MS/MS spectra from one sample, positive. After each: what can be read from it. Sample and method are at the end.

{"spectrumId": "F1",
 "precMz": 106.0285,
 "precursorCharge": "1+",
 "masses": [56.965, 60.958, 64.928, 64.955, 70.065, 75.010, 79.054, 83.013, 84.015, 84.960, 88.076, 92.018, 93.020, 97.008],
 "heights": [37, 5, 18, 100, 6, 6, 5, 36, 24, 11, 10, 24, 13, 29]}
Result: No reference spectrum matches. Formula: undetermined. Retention time: 4.2 min.

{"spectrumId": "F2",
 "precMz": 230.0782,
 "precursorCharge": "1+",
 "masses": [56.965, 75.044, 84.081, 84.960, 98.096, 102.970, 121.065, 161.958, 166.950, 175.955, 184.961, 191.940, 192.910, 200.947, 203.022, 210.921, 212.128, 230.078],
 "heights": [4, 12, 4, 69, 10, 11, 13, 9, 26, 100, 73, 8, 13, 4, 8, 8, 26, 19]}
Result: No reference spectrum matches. Formula: undetermined. Low-mass fragments fit 75.044 C3H7O2+. Retention time: 4.5 min.

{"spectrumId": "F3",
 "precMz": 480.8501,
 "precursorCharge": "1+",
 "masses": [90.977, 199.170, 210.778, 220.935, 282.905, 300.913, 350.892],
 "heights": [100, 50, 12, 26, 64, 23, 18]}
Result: Likely inorganic or metal-containing ion. Retention time: 5.3 min.

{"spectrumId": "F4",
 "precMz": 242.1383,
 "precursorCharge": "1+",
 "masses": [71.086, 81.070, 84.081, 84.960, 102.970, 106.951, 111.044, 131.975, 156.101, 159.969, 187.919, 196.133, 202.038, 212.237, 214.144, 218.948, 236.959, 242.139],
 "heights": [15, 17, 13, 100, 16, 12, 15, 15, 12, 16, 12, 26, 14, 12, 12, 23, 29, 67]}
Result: Best ion formula, uncertain: C12H20NO4+. Retention time: 6.0 min.

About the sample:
MS platform: Q Exactive
Study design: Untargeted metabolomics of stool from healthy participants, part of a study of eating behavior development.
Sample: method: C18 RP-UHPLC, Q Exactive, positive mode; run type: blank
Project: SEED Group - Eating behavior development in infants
